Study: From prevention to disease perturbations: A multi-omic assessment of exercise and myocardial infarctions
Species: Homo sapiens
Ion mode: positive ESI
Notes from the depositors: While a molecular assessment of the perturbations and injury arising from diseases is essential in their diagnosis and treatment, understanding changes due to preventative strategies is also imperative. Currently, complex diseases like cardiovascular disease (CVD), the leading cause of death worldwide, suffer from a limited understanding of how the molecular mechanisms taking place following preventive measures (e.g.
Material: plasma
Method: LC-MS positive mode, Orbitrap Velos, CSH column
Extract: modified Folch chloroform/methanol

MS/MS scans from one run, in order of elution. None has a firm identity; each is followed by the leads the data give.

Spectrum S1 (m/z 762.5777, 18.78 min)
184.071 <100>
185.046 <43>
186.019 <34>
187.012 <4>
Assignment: Ion formula probably C45H81NO6P+. Much of the strong signal is not assigned to this ion.

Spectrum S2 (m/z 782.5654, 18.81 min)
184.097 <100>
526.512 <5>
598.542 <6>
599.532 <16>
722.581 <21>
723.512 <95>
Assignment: Ion formula probably C42H82NNaO8P+.
Assigned peaks: 598.542 C36H72NO5+ | 184.097 C9H14NO3+

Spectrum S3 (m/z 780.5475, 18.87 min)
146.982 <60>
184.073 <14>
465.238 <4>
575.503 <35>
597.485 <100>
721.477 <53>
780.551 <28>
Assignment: C42H80NNaO8P+; most likely C42H80NO8P as [M+Na]+. No structure assigned. Likely class: Glycerophospholipids.
Assigned peaks: 780.551 precursor | 721.477 C39H71NaO8P+ (C3H9N lost) | 575.503 C37H67O4+ | 146.982 C2H5NaO4P+

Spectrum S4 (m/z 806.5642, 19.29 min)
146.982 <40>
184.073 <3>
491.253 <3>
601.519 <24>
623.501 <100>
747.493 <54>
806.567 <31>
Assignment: Probably PC 36:3, C44H82NO8P, as [M+Na]+.
Assigned peaks: 806.567 precursor | 747.493 C41H73NaO8P+ (C3H9N lost) | 601.519 C39H69O4+ | 146.982 C2H5NaO4P+

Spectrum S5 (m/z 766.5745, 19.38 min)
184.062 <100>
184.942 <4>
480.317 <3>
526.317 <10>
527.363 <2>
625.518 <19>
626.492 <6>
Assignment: Ion formula probably C44H81NO7P+. A better scan would help confirm this.

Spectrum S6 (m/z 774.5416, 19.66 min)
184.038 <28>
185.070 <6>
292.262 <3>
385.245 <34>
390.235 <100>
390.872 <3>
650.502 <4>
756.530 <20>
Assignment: A weak lead: PE 40:6, C45H78NO8P, [M+H-H2O]+. A better scan would help confirm this.
Assigned peaks: 756.530 C45H75NO6P+ (H2O lost)

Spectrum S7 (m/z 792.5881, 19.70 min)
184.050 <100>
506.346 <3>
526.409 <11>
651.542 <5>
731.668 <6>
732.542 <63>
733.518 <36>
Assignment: Ion formula probably C46H83NO7P+. Likely class: Glycerophospholipids.
Assigned peaks: 733.518 C43H74O7P+ (C3H9N lost) | 732.542 C44H77O6P+•

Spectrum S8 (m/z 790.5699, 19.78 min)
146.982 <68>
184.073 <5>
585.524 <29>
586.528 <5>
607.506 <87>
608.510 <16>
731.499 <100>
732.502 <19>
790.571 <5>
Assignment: C44H82NNaO7P+; most likely C44H82NO7P as [M+Na]+. No structure assigned. Likely class: Glycerophospholipids.
Assigned peaks: 790.571 precursor | 731.499 C41H73NaO7P+ (C3H9N lost) | 585.524 C39H69O3+ | 146.982 C2H5NaO4P+

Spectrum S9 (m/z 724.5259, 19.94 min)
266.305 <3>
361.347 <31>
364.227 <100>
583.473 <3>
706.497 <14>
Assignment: A weak lead: PE 36:3, C41H76NO8P, [M+H-H2O]+.
Assigned peaks: 364.227 C24H30NO2+ | 361.347 C25H45O+

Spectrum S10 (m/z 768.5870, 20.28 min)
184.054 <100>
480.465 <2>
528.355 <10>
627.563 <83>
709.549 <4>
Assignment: Ion formula probably C44H83NO7P+. A better scan would help confirm this. Much of the strong signal is not assigned to this ion.

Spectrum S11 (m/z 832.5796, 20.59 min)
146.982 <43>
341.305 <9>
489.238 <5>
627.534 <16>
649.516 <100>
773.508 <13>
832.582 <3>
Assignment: A weak lead: PC 38:4, C46H84NO8P, [M+Na]+.
Assigned peaks: 832.582 precursor | 773.508 C43H75NaO8P+ (C3H9N lost) | 489.238 C25H39NaO6P+ | 341.305 C21H41O3+ | 146.982 C2H5NaO4P+

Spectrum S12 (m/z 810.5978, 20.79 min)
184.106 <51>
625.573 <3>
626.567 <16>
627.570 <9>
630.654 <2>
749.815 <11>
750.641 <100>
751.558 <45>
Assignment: Ion formula probably C46H85NO8P+. Much of the strong signal is not assigned to this ion.

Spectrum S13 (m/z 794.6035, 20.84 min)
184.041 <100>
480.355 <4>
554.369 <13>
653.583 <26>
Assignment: Ion formula C46H85NO7P+; adduct and structure open. A better scan would help confirm this.

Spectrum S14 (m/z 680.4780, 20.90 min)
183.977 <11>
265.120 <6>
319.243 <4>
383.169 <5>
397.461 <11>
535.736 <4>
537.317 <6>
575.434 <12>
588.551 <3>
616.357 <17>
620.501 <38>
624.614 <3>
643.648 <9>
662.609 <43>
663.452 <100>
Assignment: Ion formula probably C42H67NO4P+. This ion alone may not settle the call.

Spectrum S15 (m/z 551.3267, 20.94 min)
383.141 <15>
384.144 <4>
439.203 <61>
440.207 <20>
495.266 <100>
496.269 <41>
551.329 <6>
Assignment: C34H48O4P+; most likely C34H47O4P as [M+H]+. No structure assigned.
Assigned peaks: 551.329 precursor | 495.266 C30H40O4P+ (C4H8 lost) | 439.203 C26H32O4P+ | 383.141 C22H24O4P+
Structure candidates for C34H47O4P [M+H]+, most likely first: bis(2,4-ditert-butylphenyl) phenyl phosphate, CC(C)(C)c1ccc(OP(=O)(Oc2ccccc2)Oc2ccc(C(C)(C)C)cc2C(C)(C)C)c(C(C)(C)C)c1, p=0.28 | CC(C)(C)c1ccc(OP(=O)(Oc2ccc(C(C)(C)C)cc2)Oc2ccc(C(C)(C)C)cc2C(C)(C)C)cc1 (in silico), p=0.03 | not listed, p=0.69

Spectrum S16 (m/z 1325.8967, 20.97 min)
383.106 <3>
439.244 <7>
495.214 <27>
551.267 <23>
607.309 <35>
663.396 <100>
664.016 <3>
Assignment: Ion formula C84H127O8P2+; adduct and structure open. This ion alone may not settle the call. Much of the strong signal is not assigned to this ion.

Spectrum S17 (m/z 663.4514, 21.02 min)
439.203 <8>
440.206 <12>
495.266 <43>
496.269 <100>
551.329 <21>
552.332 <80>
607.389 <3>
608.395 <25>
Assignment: Likely Tris(2,4-di-tert-butylphenyl)phosphate, CC(C)(C)c1ccc(OP(=O)(Oc2ccc(C(C)(C)C)cc2C(C)(C)C)Oc2ccc(C(C)(C)C)cc2C(C)(C)C)c(C(C)(C)C)c1 (C42H63O4P, [M+H]+).

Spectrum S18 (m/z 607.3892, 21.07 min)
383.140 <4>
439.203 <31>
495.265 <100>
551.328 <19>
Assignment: C38H56O4P+; most likely C38H55O4P as [M+H]+. No structure assigned. Likely class: Organic phosphoric acids and derivatives.
Assigned peaks: 551.328 C34H48O4P+ (C4H8 lost) | 495.265 C30H40O4P+ | 439.203 C26H32O4P+ | 383.140 C22H24O4P+
Structure candidates for C38H55O4P [M+H]+, most likely first: CC(C)(C)c1ccc(OP(=O)(Oc2ccc(C(C)(C)C)cc2C(C)(C)C)Oc2ccc(C(C)(C)C)cc2C(C)(C)C)cc1 (in silico), p=0.16 | (2-tert-butylphenyl) bis(2,4-ditert-butylphenyl) phosphate, CC(C)(C)c1ccc(OP(=O)(Oc2ccccc2C(C)(C)C)Oc2ccc(C(C)(C)C)cc2C(C)(C)C)c(C(C)(C)C)c1, p=0.04 | not listed, p=0.80

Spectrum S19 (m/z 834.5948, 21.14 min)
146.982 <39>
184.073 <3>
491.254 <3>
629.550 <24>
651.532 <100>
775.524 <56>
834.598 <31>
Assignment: Ion formula probably C46H86NNaO8P+. Likely class: Glycerophospholipids.
Assigned peaks: 834.598 precursor | 775.524 C43H77NaO8P+ (C3H9N lost) | 629.550 C41H73O4+ | 146.982 C2H5NaO4P+

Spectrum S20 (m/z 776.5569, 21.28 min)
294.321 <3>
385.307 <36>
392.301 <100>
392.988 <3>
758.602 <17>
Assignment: Ion formula probably C45H79NO7P+. A better scan would help confirm this.

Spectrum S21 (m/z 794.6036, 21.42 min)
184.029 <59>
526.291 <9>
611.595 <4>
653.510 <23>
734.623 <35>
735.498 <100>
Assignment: Ion formula probably C46H85NO7P+.

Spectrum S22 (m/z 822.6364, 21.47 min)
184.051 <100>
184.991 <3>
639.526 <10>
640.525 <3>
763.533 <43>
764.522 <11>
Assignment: Probably PC O-40:5, C48H88NO7P, as [M+H]+. A better scan would help confirm this.
